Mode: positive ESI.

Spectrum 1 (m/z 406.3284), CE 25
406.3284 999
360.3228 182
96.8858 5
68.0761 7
Likely formula C23H45NO3 ([M+Na]+, ion C23H45NNaO3+).
Peak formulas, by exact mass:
- 406.3284: precursor
- 360.3228: C22H43NNaO+ (CH2O2 lost)

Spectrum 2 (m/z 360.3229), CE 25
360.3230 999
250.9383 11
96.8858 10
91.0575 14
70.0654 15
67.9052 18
Ion formula C22H43NNaO+; adduct and structure open. Another ion of the same compound would help confirm this.

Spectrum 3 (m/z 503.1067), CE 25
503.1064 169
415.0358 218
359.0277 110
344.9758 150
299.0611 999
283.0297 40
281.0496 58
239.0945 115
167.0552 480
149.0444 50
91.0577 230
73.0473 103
Reads as siloxane background ion.

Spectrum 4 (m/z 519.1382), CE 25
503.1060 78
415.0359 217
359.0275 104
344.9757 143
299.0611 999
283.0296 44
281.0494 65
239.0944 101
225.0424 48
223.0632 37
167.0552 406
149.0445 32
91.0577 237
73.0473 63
Reads as siloxane background ion.

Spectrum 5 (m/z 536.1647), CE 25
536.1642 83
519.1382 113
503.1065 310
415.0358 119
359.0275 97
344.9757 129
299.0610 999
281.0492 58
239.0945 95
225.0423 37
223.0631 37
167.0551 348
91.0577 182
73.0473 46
Reads as siloxane background ion.

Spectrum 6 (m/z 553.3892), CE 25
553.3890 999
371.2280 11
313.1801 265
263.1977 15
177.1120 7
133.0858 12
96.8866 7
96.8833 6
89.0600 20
Likely CCCCCCCCCCCCOC(=O)CCSCCC(=O)OCCCCCCC(O)CCCCC or a close isomer (C30H58O5S, [M+Na]+). Another ion of the same compound would help confirm this.
Peak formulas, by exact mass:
- 553.3890: precursor
- 313.1801: C15H30NaO3S+
- 263.1977: C15H28NaO2+

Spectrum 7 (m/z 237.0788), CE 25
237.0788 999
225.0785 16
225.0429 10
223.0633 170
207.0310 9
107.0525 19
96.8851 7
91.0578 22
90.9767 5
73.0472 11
Reads as siloxane background ion.

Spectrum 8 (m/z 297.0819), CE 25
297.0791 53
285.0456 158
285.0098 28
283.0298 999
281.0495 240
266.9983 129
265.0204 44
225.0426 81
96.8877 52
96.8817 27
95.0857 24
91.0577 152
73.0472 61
Probably not a sample metabolite as such: iron adduct ion, FeC10H25O4S+.

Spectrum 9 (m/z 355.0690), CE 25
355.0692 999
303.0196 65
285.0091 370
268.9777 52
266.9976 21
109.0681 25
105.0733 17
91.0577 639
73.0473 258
Reads as siloxane background ion.

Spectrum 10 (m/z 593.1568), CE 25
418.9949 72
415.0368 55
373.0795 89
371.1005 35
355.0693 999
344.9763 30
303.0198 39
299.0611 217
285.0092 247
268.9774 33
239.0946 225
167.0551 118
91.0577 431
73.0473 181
Reads as siloxane background ion.

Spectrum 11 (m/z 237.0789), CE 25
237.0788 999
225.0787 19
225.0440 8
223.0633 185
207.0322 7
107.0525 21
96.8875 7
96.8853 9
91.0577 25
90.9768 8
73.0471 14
Reads as siloxane background ion.

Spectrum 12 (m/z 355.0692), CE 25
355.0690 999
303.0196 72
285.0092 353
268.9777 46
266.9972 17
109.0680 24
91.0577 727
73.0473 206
Reads as siloxane background ion.

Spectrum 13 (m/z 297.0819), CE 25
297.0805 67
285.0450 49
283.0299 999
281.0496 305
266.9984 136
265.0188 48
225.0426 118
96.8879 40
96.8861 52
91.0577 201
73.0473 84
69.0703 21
Probably not a sample metabolite as such: iron adduct ion, FeC10H25O4S+.

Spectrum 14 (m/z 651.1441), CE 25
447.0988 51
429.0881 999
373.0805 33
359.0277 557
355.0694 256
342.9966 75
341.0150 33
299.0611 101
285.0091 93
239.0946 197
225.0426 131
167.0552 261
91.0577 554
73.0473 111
Reads as siloxane background ion.

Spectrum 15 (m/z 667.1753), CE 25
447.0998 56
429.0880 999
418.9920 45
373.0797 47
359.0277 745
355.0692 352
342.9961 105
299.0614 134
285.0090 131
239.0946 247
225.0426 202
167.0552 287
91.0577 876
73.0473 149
Reads as siloxane background ion.

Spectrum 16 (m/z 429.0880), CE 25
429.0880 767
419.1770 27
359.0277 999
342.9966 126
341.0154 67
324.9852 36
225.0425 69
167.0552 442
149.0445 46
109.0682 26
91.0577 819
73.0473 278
Reads as siloxane background ion.

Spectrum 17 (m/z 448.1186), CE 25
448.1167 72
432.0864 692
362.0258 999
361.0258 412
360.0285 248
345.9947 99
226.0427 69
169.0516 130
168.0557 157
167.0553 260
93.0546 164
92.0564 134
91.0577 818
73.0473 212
Reads as metal adduct ion.

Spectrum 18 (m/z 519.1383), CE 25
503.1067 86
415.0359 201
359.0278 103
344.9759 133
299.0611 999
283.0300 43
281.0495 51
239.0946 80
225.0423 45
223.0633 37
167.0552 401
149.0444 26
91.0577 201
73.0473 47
Reads as siloxane background ion.

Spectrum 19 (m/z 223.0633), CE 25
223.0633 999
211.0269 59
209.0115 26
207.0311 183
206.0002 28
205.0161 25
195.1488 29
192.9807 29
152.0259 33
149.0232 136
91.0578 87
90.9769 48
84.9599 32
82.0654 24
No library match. No confident formula. By mass alone: 82.0654 C5H8N+.

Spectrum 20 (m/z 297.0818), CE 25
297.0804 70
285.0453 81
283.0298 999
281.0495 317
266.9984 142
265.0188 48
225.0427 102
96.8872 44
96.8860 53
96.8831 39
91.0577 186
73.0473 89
Probably not a sample metabolite as such: iron adduct ion, FeC10H25O4S+.

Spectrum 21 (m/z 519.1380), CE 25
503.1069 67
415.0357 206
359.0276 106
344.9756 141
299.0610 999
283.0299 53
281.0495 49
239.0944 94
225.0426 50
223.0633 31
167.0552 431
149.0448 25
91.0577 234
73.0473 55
Reads as siloxane background ion.

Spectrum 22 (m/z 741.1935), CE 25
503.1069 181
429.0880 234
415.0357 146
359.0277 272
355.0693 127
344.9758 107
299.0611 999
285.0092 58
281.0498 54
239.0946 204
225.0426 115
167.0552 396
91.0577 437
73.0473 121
Reads as siloxane background ion.

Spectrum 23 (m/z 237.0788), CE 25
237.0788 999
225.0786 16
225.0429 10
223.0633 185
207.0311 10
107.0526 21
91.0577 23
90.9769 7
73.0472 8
Reads as siloxane background ion.

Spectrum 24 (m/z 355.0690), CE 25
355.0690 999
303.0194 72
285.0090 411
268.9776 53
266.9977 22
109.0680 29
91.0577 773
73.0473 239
Reads as siloxane background ion.

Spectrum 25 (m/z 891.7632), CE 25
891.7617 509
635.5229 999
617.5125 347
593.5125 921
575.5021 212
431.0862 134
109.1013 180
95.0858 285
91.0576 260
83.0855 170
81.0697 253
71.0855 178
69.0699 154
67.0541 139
Ion formula probably C55H103O8+.
Peak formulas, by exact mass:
- 891.7617: precursor
- 635.5229: C39H71O6+
- 617.5125: C39H69O5+
- 593.5125: C37H69O5+
- 575.5021: C37H67O4+
- 109.1013: C8H13+
- 95.0858: C7H11+
- 83.0855: C6H11+
- 81.0697: C6H9+
- 71.0855: C5H11+
- 69.0699: C5H9+
- 67.0541: C5H7+

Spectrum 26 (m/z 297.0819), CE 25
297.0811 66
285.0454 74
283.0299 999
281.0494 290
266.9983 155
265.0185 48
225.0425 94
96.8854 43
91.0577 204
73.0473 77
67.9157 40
Probably not a sample metabolite as such: iron adduct ion, FeC10H25O4S+.
